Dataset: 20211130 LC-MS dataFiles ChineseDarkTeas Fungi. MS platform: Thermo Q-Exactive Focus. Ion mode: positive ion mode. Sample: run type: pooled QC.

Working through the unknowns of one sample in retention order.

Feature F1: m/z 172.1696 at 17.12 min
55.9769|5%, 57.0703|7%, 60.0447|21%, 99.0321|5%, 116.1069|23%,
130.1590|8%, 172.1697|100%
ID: Tentatively N,N-Dibutylacetamide, CCCCN(CCCC)C(C)=O (C10H21NO, [M+H]+). (p = 0.70).
Assigned peaks: 57.0703 C4H9+; 60.0447 C2H6NO+; 116.1069 C6H14NO+ (C4H8 lost); 130.1590 C8H20N+ (C2H2O lost); 172.1697 C10H22NO+ precursor
Chance of each structure for C10H21NO [M+H]+: N,N-Dibutylacetamide, CCCCN(CCCC)C(C)=O 0.70; none of these 0.30

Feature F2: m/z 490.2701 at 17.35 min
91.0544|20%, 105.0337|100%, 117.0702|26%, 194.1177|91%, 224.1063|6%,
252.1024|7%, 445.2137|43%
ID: Best ion formula, uncertain: C29H36N3O4+. (p = 0.80).
Assigned peaks: 91.0544 C7H7+; 105.0337 C7H5O+; 117.0702 C9H9+; 194.1177 C11H16NO2+; 224.1063 C15H14NO+; 252.1024 C16H14NO2+; 445.2137 C27H29N2O4+ (C2H7N lost)

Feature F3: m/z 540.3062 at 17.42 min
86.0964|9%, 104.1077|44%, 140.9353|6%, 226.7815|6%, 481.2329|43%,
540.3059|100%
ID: Likely the lipid LPC 18:3 (C26H48NO7P, [M+Na]+). (p = 0.74).
Assigned peaks: 86.0964 C5H12N+; 104.1077 C5H14NO+; 481.2329 C23H39NaO7P+ (C3H9N lost); 540.3059 C26H48NNaO7P+ precursor
